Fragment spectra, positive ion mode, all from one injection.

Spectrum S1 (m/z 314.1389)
strong (>30%): 268.097 [C16H14NO3+ (loss of C2H6O)]
medium (5-30%): 64.978 90.977 269.100 286.108 [C16H16NO4+ (loss of C2H4)]
weak (<5%): 287.111
Identity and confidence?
[M+H]+ of C18H19NO4, probably Coumarin 314, CCOC(=O)c1cc2cc3c4c(c2oc1=O)CCCN4CCC3. Class: Coumarins and derivatives. (p = 0.87). It comes off at 4.9 min.
Possible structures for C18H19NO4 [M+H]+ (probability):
- Coumarin 314, CCOC(=O)c1cc2cc3c4c(c2oc1=O)CCCN4CCC3 87%
- none of these 13%

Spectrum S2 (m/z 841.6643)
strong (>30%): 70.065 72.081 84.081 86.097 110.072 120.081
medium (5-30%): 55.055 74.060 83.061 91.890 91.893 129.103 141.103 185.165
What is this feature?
No confident formula. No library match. It comes off at 4.0 min.

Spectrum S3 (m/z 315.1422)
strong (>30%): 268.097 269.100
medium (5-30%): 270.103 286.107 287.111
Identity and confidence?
[M+H]+ of C18H19NO4; best candidate, uncertain: Coumarin 314, CCOC(=O)c1cc2cc3c4c(c2oc1=O)CCCN4CCC3. The selected precursor is its M+1 isotope peak. (p = 0.70). It comes off at 4.7 min.

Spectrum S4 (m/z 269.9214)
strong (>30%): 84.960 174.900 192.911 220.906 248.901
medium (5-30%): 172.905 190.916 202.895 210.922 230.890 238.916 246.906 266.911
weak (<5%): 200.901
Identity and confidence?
Reads as inorganic or metal-containing ion. (p = 0.80). It comes off at 8.5 min.

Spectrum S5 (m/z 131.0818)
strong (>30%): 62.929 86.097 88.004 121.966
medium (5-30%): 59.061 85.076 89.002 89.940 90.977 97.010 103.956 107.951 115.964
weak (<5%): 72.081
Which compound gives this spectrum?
Ion formula probably C5H11N2O2+. This ion alone may not settle the call. Much of the strong signal is not assigned to this ion. It comes off at 8.2 min.

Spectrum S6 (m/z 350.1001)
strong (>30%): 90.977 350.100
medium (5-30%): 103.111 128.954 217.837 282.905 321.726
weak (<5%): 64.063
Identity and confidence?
Ion formula C18H17NNaO5+; adduct and structure open. This ion alone may not settle the call. It comes off at 3.9 min.

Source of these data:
Instrument: Q Exactive
Study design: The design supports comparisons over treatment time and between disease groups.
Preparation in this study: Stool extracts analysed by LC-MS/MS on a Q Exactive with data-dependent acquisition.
Run details: run type: pooled QC
Dataset: Untargeted Metabolomics Samples UCSD
MassIVE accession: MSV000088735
